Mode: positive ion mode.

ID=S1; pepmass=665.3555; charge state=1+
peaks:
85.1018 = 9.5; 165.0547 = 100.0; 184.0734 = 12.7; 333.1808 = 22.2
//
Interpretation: Likely Isoxaben, CCC(C)(CC)c1cc(NC(=O)c2c(OC)cccc2OC)on1 (C18H24N2O4, [2M+H]+). Likely class: Benzene and substituted derivatives. This ion alone may not settle the call. It comes off at 9.8 min.
Peaks: 333.1808 C18H25N2O4+ | 184.0734 C9H12O4+• | 165.0547 C9H9O3+ from *C(=O)c1c(OC)cccc1OC | 85.1018 C6H13+ from *C(C)(CC)CC

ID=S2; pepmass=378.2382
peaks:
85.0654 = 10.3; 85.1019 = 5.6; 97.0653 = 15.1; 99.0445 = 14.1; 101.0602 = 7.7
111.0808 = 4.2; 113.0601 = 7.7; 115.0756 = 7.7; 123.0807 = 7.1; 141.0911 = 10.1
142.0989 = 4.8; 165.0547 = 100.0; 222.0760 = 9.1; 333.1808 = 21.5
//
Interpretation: Candidate ion formulas, none certain: C20H32N3O4+, score 0.32. Neutral losses: C2H7N to 333.1808. Low-mass fragments fit 141.0911 C8H13O2+, 123.0807 C8H11O+, 115.0756 C6H11O2+, 113.0601 C6H9O2+, 101.0602 C5H9O2+, 99.0445 C5H7O2+, 97.0653 C6H9O+, 85.1019 C6H13+, 85.0654 C5H9O+. It comes off at 9.9 min.

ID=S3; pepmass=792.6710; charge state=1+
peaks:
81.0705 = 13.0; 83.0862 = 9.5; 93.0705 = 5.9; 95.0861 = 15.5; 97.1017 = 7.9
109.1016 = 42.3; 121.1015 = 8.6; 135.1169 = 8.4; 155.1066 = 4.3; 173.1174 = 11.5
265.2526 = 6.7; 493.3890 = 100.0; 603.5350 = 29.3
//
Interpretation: Best ion formula, uncertain: C48H90NO7+. It comes off at 11.5 min.
Peaks: 603.5350 C39H71O4+ | 493.3890 C30H53O5+ | 265.2526 C18H33O+ | 173.1174 C9H17O3+ | 155.1066 C9H15O2+ | 135.1169 C10H15+ | 121.1015 C9H13+ | 109.1016 C8H13+ | 97.1017 C7H13+ | 95.0861 C7H11+ | 93.0705 C7H9+ | 83.0862 C6H11+ | 81.0705 C6H9+

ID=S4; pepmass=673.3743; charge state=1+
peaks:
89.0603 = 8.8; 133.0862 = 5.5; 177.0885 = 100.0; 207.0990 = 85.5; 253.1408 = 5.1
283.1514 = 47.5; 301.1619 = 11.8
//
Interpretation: Low-mass fragments fit 133.0862 C6H13O3+, 89.0603 C4H9O2+. It comes off at 9.7 min.

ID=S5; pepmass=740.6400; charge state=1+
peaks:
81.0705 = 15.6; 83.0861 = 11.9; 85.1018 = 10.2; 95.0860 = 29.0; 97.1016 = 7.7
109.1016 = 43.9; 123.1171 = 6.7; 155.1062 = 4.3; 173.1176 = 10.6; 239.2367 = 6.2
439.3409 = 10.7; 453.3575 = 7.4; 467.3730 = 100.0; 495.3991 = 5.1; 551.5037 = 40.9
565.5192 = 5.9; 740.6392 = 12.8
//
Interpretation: Best ion formula, uncertain: C44H86NO7+. It comes off at 12.8 min.
Peaks: 740.6392 C44H86NO7+ (precursor) | 565.5192 C36H69O4+ | 551.5037 C35H67O4+ | 467.3730 C28H51O5+ | 453.3575 C27H49O5+ | 173.1176 C9H17O3+ | 155.1062 C9H15O2+ | 123.1171 C9H15+ | 109.1016 C8H13+ | 97.1016 C7H13+ | 95.0860 C7H11+ | 85.1018 C6H13+ | 83.0861 C6H11+ | 81.0705 C6H9+

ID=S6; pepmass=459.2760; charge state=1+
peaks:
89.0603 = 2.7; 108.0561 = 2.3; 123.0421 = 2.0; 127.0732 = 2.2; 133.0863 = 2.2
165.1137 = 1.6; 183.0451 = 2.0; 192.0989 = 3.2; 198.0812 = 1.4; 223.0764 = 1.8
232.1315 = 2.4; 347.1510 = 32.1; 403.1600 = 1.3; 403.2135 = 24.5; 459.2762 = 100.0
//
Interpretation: Neutral losses: C4H8 to 403.2135. Low-mass fragments fit 133.0863 C6H13O3+, 108.0561 C5H6N3+, 89.0603 C4H9O2+. It comes off at 10.1 min.

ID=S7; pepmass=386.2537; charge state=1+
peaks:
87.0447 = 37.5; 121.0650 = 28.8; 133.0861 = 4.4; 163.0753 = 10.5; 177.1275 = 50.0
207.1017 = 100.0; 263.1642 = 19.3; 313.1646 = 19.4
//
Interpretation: Likely Cc1cc(CCC(=O)OCCOCCOCCO)cc(C(C)(C)C)c1O (C20H32O6, [M+NH4]+). Likely class: Benzene and substituted derivatives. It comes off at 11.5 min.
Chance of each structure for C20H32O6 [M+NH4]+: Cc1cc(CCC(=O)OCCOCCOCCO)cc(C(C)(C)C)c1O, p=0.80 | not listed, p=0.20
Peaks: 313.1646 C16H25O6+ from *c1cc(CCC(=O)OCCOCCOCCO)cc(C)c1O | 207.1017 C12H15O3+ | 177.1275 C12H17O+ from *Cc1cc(C)c(O)c(C(C)(C)C)c1 | 163.0753 C10H11O2+ | 133.0861 C6H13O3+ from *CCOCCOCCO | 121.0650 C8H9O+ | 87.0447 C4H7O2+

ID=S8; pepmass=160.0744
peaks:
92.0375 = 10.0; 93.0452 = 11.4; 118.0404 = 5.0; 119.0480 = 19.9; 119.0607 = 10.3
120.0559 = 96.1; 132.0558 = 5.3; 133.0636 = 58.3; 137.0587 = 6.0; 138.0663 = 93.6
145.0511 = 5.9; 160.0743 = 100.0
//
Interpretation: Neutral losses: HCN to 133.0636. Low-mass fragments fit 145.0511 C7H5N4+, 132.0558 C7H6N3+, 120.0559 C6H6N3+, 119.0607 C7H7N2+, 118.0404 C6H4N3+, 93.0452 C5H5N2+. It comes off at 12.1 min.

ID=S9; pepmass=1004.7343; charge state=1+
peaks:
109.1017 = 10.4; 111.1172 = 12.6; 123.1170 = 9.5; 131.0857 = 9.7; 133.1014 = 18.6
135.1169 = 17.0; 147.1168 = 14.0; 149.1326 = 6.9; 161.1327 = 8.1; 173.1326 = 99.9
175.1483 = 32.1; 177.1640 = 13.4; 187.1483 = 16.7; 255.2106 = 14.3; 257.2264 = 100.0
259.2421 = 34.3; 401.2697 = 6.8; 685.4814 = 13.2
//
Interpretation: Low-mass fragments fit 173.1326 C13H17+, 161.1327 C12H17+, 149.1326 C11H17+, 147.1168 C11H15+, 135.1169 C10H15+, 133.1014 C10H13+, 131.0857 C10H11+, 123.1170 C9H15+, 111.1172 C8H15+, 109.1017 C8H13+. It comes off at 12.8 min.

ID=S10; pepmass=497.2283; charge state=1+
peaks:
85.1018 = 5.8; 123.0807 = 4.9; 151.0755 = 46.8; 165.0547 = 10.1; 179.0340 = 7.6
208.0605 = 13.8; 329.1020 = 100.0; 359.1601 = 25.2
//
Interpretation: Best ion formula, uncertain: C27H33N2O7+. It comes off at 10.2 min.
Peaks: 359.1601 C19H23N2O5+ | 329.1020 C18H17O6+ | 208.0605 C10H10NO4+ | 179.0340 C9H7O4+ | 165.0547 C9H9O3+ | 151.0755 C9H11O2+ | 123.0807 C8H11O+ | 85.1018 C6H13+

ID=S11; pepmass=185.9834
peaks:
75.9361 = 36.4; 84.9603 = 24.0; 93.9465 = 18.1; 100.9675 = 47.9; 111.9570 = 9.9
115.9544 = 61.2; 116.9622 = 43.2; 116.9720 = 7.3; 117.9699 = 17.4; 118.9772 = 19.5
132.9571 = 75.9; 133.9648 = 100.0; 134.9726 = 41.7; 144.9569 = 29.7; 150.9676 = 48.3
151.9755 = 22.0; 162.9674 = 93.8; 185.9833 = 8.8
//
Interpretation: Reads as inorganic or metal-containing ion. It comes off at 13.4 min.

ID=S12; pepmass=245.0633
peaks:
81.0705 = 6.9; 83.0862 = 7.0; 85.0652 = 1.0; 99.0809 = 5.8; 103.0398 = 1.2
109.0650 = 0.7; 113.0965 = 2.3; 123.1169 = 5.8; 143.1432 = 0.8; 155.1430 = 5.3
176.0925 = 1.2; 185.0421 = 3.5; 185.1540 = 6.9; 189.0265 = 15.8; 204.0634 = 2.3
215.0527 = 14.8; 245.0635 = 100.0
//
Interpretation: Neutral losses: CH2O to 215.0527, C2H4O2 to 185.0421. Low-mass fragments fit 103.0398 C4H7O3+, 85.0652 C5H9O+, 81.0705 C6H9+. It comes off at 10.4 min.

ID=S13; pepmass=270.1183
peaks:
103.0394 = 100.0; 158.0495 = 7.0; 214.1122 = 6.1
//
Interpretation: Best ion formula, uncertain: C9H20NO8+. It comes off at 9.9 min.
Peaks: 103.0394 C4H7O3+

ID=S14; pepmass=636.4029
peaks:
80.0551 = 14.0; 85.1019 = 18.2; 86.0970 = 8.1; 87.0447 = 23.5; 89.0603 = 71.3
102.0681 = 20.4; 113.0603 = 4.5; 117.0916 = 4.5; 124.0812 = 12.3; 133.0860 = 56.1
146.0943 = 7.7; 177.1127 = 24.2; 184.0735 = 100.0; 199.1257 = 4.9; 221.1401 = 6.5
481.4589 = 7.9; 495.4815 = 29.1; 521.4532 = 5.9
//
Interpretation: Candidate ion formulas, none certain: C35H59NO7P+, score 0.68. If right, neutral C35H58NO7P, [M+H]+. Under C35H59NO7P+: fragments: 184.0735 C5H15NO4P+, 117.0916 C6H13O2+, 113.0603 C6H9O2+, 87.0447 C4H7O2+, 86.0970 C5H12N+, 85.1019 C6H13+. It comes off at 9.8 min.

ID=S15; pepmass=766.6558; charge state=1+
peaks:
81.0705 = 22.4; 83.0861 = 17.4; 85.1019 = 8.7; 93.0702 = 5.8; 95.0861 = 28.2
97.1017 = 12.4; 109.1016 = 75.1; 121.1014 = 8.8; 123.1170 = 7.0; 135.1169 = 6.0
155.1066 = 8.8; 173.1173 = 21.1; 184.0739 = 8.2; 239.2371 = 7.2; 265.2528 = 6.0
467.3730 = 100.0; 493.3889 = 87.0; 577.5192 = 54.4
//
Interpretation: Best ion formula, uncertain: C46H88NO7+. It comes off at 11.3 min.
Peaks: 577.5192 C37H69O4+ | 493.3889 C30H53O5+ | 467.3730 C28H51O5+ | 265.2528 C18H33O+ | 239.2371 C16H31O+ | 173.1173 C9H17O3+ | 155.1066 C9H15O2+ | 135.1169 C10H15+ | 123.1170 C9H15+ | 121.1014 C9H13+ | 109.1016 C8H13+ | 97.1017 C7H13+ | 95.0861 C7H11+ | 93.0702 C7H9+ | 85.1019 C6H13+ | 83.0861 C6H11+ | 81.0705 C6H9+

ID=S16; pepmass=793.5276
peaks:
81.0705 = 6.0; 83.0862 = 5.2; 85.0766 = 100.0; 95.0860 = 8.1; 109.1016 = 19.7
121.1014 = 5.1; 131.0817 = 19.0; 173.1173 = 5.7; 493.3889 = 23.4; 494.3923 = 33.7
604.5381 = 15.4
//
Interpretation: Low-mass fragments fit 131.0817 C5H11N2O2+, 121.1014 C9H13+, 109.1016 C8H13+, 95.0860 C7H11+, 85.0766 C4H9N2+, 83.0862 C6H11+, 81.0705 C6H9+. It comes off at 12.8 min.

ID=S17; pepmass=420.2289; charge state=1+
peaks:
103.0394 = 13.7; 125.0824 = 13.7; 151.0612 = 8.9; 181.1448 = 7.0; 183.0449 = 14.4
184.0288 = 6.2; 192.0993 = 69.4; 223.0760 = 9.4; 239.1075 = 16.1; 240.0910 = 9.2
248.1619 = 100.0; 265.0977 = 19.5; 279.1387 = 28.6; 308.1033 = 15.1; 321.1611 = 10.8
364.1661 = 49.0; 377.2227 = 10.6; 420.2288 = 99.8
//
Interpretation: Low-mass fragments fit 125.0824 C5H9N4+, 103.0394 C4H7O3+. It comes off at 10.2 min.

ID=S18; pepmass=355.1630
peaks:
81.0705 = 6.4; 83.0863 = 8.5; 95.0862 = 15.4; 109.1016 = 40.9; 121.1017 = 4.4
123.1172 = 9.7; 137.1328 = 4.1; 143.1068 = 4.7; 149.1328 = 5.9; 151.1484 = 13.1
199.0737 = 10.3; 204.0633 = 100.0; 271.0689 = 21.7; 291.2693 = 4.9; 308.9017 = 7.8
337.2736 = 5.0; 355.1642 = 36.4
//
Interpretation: Likely Isoxaben, CCC(C)(CC)c1cc(NC(=O)c2c(OC)cccc2OC)on1 (C18H24N2O4, [M+Na]+). Likely class: Benzene and substituted derivatives. It comes off at 10.4 min.
Chance of each structure for C18H24N2O4 [M+Na]+: Isoxaben, CCC(C)(CC)c1cc(NC(=O)c2c(OC)cccc2OC)on1, p=0.70 | 10-(2-cyanoprop-2-enoyloxy)decyl 2-cyanoprop-2-enoate, C=C(C#N)C(=O)OCCCCCCCCCCOC(=O)C(=C)C#N, p=0.03 | not listed, p=0.27
Peaks: 355.1642 C18H24N2NaO4+ (precursor) | 271.0689 C12H12N2NaO4+ | 204.0633 C9H11NNaO3+ | 199.0737 C11H12NaO2+ | 151.1484 C11H19+ | 149.1328 C11H17+ | 143.1068 C8H15O2+ | 137.1328 C10H17+ | 123.1172 C9H15+ | 121.1017 C9H13+ | 109.1016 C8H13+ | 95.0862 C7H11+ | 83.0863 C6H11+ | 81.0705 C6H9+

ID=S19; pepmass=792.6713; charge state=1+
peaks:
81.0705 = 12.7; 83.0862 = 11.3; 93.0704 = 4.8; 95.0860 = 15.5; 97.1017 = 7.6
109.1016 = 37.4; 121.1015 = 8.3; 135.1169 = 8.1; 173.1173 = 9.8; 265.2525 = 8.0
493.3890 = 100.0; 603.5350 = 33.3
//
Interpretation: Best ion formula, uncertain: C48H90NO7+. It comes off at 12.9 min.
Peaks: 603.5350 C39H71O4+ | 493.3890 C30H53O5+ | 265.2525 C18H33O+ | 173.1173 C9H17O3+ | 135.1169 C10H15+ | 121.1015 C9H13+ | 109.1016 C8H13+ | 97.1017 C7H13+ | 95.0860 C7H11+ | 93.0704 C7H9+ | 83.0862 C6H11+ | 81.0705 C6H9+

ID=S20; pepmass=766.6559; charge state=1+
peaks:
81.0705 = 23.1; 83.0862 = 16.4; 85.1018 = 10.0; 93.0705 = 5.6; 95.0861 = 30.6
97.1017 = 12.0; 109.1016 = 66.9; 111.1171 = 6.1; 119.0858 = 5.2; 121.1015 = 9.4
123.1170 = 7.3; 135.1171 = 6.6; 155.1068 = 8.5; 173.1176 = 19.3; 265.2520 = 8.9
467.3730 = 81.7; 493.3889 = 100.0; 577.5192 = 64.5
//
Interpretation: Best ion formula, uncertain: C46H88NO7+. It comes off at 12.7 min.
Peaks: 577.5192 C37H69O4+ | 493.3889 C30H53O5+ | 467.3730 C28H51O5+ | 173.1176 C9H17O3+ | 155.1068 C9H15O2+ | 135.1171 C10H15+ | 123.1170 C9H15+ | 121.1015 C9H13+ | 119.0858 C9H11+ | 111.1171 C8H15+ | 109.1016 C8H13+ | 97.1017 C7H13+ | 95.0861 C7H11+ | 93.0705 C7H9+ | 85.1018 C6H13+ | 83.0862 C6H11+ | 81.0705 C6H9+

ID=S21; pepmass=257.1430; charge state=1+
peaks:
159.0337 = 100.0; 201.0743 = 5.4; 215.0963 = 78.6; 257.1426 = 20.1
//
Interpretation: Candidate ion formulas, none certain: C11H21N4OS+, score 0.81. If right, neutral C11H20N4OS, [M+H]+. Under C11H21N4OS+: assigned ions: 215.0963 C8H15N4OS+, 159.0337 C4H7N4OS+. Neutral losses: C3H6 to 215.0963. It comes off at 10.2 min.

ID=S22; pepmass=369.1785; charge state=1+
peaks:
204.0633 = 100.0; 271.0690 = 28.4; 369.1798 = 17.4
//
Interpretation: Candidate ion formulas, none certain: C19H26N2NaO4+, score 0.16. It comes off at 10.1 min.

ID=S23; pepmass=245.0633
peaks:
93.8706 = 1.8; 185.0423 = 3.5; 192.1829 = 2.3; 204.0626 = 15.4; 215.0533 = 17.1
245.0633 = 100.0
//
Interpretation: Neutral losses: CH2O to 215.0533, C2H4O2 to 185.0423. It comes off at 9.7 min.

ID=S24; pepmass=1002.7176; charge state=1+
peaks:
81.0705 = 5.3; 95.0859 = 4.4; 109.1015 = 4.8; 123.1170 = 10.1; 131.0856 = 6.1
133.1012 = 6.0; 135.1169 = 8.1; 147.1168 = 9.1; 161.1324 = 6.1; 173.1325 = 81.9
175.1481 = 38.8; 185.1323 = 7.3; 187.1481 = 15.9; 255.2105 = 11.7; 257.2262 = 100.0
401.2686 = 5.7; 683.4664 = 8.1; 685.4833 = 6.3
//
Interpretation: Best ion formula, uncertain: C65H96NO7+. It comes off at 10.9 min.
Peaks: 685.4833 C45H65O5+ | 401.2686 C25H37O4+ | 187.1481 C14H19+ | 185.1323 C14H17+ | 175.1481 C13H19+ | 173.1325 C13H17+ | 161.1324 C12H17+ | 147.1168 C11H15+ | 135.1169 C10H15+ | 133.1012 C10H13+ | 131.0856 C10H11+ | 123.1170 C9H15+ | 109.1015 C8H13+ | 95.0859 C7H11+ | 81.0705 C6H9+

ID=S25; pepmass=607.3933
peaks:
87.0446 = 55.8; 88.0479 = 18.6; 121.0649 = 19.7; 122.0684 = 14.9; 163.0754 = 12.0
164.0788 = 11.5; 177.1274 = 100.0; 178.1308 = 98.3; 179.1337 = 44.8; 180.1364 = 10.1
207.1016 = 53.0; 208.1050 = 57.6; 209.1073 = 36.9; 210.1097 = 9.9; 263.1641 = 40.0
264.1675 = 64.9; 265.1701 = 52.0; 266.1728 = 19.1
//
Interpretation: Low-mass fragments fit 121.0649 C8H9O+, 87.0446 C4H7O2+. It comes off at 10.7 min.

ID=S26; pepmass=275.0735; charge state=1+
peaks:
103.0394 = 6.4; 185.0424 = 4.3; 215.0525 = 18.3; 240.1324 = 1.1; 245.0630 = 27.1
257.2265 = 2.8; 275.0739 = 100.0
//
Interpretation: Best ion formula, uncertain: C9H16NaO8+. It comes off at 10.9 min.
Chance of each structure for C9H16O8 [M+Na]+: acetyloxymethoxymethoxymethoxymethoxymethyl acetate, CC(=O)OCOCOCOCOCOC(C)=O, p=0.18 | not listed, p=0.82
Peaks: 275.0739 C9H16NaO8+ (precursor) | 245.0630 C8H14NaO7+ | 215.0525 C7H12NaO6+ | 185.0424 C6H10NaO5+ | 103.0394 C4H7O3+
